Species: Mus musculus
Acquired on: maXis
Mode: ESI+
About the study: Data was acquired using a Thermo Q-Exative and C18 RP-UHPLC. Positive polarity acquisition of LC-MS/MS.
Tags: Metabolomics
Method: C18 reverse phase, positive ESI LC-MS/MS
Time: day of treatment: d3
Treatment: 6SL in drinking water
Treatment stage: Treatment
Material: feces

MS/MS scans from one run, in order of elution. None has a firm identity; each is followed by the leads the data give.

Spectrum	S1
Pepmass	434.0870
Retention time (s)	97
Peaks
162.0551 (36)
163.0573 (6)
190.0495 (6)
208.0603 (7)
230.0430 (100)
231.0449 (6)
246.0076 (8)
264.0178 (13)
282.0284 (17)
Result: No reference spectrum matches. Formula candidates: C15H20N3O10S+, score 0.28.

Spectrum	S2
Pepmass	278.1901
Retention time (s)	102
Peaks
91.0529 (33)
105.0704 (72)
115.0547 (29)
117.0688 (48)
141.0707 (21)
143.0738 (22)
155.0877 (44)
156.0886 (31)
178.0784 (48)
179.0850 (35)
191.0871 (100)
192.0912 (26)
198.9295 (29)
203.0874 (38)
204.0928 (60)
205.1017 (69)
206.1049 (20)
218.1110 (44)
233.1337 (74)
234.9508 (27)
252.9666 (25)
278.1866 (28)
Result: Composition C20H24N+; not identified further. A better scan would help confirm this.

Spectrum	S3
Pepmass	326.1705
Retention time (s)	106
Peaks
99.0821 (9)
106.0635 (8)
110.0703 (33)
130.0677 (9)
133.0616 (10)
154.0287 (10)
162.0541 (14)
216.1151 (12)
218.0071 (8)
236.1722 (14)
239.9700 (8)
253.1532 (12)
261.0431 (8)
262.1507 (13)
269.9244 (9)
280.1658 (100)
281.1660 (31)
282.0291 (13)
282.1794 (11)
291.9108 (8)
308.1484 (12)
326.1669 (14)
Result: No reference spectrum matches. No confident formula. Neutral losses: CO2 to 282.1794, CH2O2 to 280.1658.

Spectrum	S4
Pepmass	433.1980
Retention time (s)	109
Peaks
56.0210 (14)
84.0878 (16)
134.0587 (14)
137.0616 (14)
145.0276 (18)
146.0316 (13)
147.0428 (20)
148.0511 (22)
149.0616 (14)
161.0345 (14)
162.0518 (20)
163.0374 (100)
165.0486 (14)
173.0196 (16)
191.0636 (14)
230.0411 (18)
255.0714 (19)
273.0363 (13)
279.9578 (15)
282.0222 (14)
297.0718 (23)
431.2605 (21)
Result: Best ion formula, uncertain: C22H29N2O7+. A better scan would help confirm this.
Annotated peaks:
  134.0587 C8H8NO+
  145.0276 C9H5O2+
  147.0428 C9H7O2+
  148.0511 C9H8O2+•
  161.0345 C8H5N2O2+
  163.0374 C9H7O3+
  173.0196 C5H5N2O5+
  230.0411 C9H10O7+•
  255.0714 C11H13NO6+•
  297.0718 C12H13N2O7+

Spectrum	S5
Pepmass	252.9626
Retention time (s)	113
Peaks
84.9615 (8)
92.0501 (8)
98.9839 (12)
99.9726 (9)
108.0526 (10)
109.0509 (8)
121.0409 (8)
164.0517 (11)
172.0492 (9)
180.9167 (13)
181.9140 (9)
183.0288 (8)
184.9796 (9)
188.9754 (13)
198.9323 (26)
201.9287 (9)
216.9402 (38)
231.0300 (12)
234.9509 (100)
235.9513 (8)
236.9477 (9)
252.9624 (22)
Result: Reads as inorganic or metal-containing ion. A better scan would help confirm this.

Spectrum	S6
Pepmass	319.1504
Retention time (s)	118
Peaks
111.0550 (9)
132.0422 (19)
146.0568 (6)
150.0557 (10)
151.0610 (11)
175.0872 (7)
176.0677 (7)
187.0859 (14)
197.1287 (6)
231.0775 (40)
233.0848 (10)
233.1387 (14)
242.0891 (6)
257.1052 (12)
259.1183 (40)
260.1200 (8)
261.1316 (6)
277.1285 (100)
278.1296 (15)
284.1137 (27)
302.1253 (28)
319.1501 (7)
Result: C14H19N6O3+; most likely C14H18N6O3 as [M+H]+. No structure assigned. A better scan would help confirm this.
Annotated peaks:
  111.0550 C5H7N2O+
  132.0422 C6H4N4+•
  146.0568 C4H8N3O3+
  150.0557 C8H8NO2+
  151.0610 C6H7N4O+
  175.0872 C10H11N2O+
  187.0859 C11H11N2O+
  197.1287 C10H17N2O2+
  231.0775 C12H11N2O3+ (C2H8N4 lost)
  233.1387 C12H17N4O+ (C2H2N2O2 lost)
  259.1183 C13H15N4O2+ (CH4N2O lost)
  277.1285 C13H17N4O3+ (CH2N2 lost)
  284.1137 C14H14N5O2+ (H2O + NH3 lost)
  302.1253 C14H16N5O3+ (NH3 lost)
  319.1501 C14H19N6O3+ precursor

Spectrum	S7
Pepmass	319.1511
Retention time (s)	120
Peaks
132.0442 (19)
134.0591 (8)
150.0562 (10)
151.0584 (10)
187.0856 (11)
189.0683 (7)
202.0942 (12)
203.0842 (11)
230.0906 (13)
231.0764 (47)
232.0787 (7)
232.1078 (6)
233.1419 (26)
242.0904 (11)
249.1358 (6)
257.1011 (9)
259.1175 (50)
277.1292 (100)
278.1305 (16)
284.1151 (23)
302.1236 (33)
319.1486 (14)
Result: Best ion formula, uncertain: C14H19N6O3+. A better scan would help confirm this.
Annotated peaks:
  132.0442 C8H6NO+
  134.0591 C8H8NO+
  187.0856 C11H11N2O+
  202.0942 C6H12N5O3+
  231.0764 C12H11N2O3+ (C2H8N4 lost)
  232.1078 C12H14N3O2+ (C2H5N3O lost)
  257.1011 C13H13N4O2+ (CH6N2O lost)
  259.1175 C13H15N4O2+ (CH4N2O lost)
  277.1292 C13H17N4O3+ (CH2N2 lost)
  284.1151 C14H14N5O2+ (H2O + NH3 lost)
  302.1236 C14H16N5O3+ (NH3 lost)
  319.1486 C14H19N6O3+ precursor

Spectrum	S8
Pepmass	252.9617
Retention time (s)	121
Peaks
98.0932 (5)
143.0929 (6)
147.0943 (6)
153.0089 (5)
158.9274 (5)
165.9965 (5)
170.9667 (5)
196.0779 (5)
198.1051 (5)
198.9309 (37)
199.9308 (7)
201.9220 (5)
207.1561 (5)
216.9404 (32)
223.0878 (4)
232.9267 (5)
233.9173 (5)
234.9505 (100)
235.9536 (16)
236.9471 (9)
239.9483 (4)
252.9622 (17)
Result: Reads as inorganic or metal-containing ion. A better scan would help confirm this.

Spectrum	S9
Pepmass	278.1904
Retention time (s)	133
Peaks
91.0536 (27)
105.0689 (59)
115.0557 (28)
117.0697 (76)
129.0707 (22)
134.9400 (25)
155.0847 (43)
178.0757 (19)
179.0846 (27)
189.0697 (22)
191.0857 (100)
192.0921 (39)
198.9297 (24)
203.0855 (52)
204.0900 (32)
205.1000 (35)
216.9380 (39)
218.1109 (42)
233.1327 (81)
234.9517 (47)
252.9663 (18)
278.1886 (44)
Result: Composition C20H24N+; not identified further.

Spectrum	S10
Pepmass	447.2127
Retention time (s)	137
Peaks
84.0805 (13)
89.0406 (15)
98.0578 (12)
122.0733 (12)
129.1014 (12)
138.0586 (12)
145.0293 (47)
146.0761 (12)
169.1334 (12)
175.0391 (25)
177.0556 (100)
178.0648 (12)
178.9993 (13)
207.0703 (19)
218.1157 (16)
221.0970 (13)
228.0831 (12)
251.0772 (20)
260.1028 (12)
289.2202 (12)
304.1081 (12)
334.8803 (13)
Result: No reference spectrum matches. No confident formula. Fragments with one fitting formula: 84.0805 C5H10N+.

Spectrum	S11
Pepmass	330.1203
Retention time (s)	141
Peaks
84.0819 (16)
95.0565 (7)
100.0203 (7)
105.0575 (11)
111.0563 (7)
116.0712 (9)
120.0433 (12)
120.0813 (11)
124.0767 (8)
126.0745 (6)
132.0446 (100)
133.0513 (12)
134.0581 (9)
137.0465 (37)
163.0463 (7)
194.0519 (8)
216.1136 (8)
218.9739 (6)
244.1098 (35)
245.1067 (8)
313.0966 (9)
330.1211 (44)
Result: Best ion formula, uncertain: C15H16N5O4+. A better scan would help confirm this.
Annotated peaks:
  105.0575 C7H7N+•
  116.0712 C5H10NO2+
  120.0433 C7H6NO+
  120.0813 C8H10N+
  132.0446 C8H6NO+
  133.0513 C6H5N4+
  216.1136 C12H14N3O+
  330.1211 C15H16N5O4+ precursor

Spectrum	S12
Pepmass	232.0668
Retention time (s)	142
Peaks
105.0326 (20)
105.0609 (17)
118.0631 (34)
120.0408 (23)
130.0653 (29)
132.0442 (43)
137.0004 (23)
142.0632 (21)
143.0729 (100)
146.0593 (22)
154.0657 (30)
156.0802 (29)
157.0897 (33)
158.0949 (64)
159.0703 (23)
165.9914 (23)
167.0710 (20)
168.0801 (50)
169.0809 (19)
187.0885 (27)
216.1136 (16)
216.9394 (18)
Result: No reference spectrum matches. No confident formula. Fragments with one fitting formula: 156.0802 C11H10N+.

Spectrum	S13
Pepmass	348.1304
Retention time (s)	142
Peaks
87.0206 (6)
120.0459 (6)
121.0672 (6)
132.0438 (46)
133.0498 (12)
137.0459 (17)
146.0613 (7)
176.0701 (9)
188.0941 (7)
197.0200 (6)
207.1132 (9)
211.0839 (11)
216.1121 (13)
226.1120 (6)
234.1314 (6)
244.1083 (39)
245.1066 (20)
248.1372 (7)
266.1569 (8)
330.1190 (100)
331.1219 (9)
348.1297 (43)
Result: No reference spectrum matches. No confident formula. Neutral losses: H2O to 330.1190.

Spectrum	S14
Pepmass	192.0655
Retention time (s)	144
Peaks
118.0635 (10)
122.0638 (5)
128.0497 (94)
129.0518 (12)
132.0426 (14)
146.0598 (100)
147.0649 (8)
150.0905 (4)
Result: Composition C10H10NO3+; not identified further. A better scan would help confirm this.
Possible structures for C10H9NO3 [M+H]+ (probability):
  (2-oxo-2,3-dihydro-1H-indol-3-yl)acetic acid, O=C(O)CC1C(O)=Nc2ccccc21 (0.21)
  other (0.79)
Annotated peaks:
  128.0497 C9H6N+ (CH2O2 + H2O lost)
  146.0598 C9H8NO+ (CH2O2 lost)

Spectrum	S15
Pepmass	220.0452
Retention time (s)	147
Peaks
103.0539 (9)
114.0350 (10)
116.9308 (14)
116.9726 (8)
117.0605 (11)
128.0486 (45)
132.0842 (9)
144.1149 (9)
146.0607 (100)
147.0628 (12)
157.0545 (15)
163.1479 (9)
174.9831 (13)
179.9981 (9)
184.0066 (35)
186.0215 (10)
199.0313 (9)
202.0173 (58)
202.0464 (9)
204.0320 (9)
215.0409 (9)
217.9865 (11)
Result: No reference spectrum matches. No confident formula.

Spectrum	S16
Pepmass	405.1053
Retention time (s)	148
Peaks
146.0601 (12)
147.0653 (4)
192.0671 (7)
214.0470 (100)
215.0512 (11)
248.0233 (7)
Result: Reads as metal adduct ion.

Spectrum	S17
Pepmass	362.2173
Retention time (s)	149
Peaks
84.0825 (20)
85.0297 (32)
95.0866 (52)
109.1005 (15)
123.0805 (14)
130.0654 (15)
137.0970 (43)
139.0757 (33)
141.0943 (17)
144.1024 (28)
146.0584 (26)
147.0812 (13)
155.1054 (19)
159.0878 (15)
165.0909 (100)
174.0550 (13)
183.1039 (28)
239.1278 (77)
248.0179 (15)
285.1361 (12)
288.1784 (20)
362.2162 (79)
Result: Best ion formula, uncertain: C17H32NO7+. A better scan would help confirm this.

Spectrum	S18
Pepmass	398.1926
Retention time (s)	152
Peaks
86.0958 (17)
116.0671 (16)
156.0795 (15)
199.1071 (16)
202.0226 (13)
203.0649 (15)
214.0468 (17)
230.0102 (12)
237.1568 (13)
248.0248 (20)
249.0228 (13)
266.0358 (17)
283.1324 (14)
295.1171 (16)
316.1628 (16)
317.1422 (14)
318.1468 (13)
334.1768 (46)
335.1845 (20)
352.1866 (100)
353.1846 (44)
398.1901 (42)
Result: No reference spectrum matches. Formula candidates: C18H28N3O7+, score 0.37. Neutral losses: CH2O2 to 352.1866, CH2O2 + H2O to 334.1768. Fragments with one fitting formula: 86.0958 C5H12N+.

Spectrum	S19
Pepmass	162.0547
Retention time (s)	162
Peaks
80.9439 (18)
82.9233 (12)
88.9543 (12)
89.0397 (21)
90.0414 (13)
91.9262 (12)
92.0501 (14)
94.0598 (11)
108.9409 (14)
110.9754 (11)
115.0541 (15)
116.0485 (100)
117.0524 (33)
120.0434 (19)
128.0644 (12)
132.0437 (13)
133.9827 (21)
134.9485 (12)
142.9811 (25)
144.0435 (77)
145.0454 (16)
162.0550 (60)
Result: C9H8NO2+; most likely C9H7NO2 as [M+H]+. No structure assigned.

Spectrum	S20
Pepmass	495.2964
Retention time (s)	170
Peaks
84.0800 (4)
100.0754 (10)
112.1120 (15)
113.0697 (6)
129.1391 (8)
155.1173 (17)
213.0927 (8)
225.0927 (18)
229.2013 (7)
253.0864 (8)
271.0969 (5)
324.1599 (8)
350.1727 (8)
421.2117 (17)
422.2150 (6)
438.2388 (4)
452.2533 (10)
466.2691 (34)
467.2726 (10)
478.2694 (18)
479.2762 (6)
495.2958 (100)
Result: C28H39N4O4+; most likely C28H38N4O4 as [M+H]+. No structure assigned.
Possible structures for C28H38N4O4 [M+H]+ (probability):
  O=C1CC2NCCCNCCCCN(CCCN1)C(=O)CCc1ccc(O)c(c1)Oc1ccc2cc1 (in silico) (0.17)
  other (0.83)
Annotated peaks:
  84.0800 C5H10N+
  100.0754 C5H10NO+
  112.1120 C7H14N+
  113.0697 C5H9N2O+
  129.1391 C7H17N2+
  155.1173 C8H15N2O+
  229.2013 C11H25N4O+
  253.0864 C16H13O3+
  324.1599 C20H22NO3+
  421.2117 C25H29N2O4+ (C3H10N2 lost)
  438.2388 C25H32N3O4+ (C3H7N lost)
  452.2533 C26H34N3O4+ (C2H5N lost)
  466.2691 C27H36N3O4+ (CH3N lost)
  478.2694 C28H36N3O4+ (NH3 lost)
  479.2762 C28H37N3O4+•
  495.2958 C28H39N4O4+ precursor

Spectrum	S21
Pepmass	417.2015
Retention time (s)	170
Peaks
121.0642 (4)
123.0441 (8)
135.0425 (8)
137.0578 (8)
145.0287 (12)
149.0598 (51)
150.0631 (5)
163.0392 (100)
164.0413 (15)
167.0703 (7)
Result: Best ion formula, uncertain: C22H29N2O6+. A better scan would help confirm this.
Annotated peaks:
  121.0642 C8H9O+
  123.0441 C7H7O2+
  145.0287 C9H5O2+
  149.0598 C9H9O2+
  163.0392 C9H7O3+
  167.0703 C9H11O3+

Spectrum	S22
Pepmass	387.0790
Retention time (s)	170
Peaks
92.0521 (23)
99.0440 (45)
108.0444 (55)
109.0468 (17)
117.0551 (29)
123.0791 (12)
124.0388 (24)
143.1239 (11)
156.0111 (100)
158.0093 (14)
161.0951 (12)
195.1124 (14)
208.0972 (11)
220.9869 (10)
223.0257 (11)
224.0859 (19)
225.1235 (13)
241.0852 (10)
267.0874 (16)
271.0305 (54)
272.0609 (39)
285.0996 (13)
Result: Best ion formula, uncertain: C14H19N4O5S2+.
Possible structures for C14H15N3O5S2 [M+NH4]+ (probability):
  sulfadiasulfone, CC(=O)NS(=O)(=O)c1cc(N)ccc1S(=O)(=O)c1ccc(N)cc1 (0.30)
  other (0.70)
Annotated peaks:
  92.0521 C3H10NS+
  99.0440 C5H7O2+
  108.0444 C6H6NO+
  117.0551 C5H9O3+
  124.0388 C6H6NO2+
  156.0111 C6H6NO2S+
  158.0093 C6H8NS2+
  161.0951 C11H13O+
  195.1124 C10H15N2O2+
  208.0972 C11H14NO3+
  225.1235 C11H17N2O3+
  267.0874 C14H11N4O2+
  271.0305 C9H11N4O2S2+
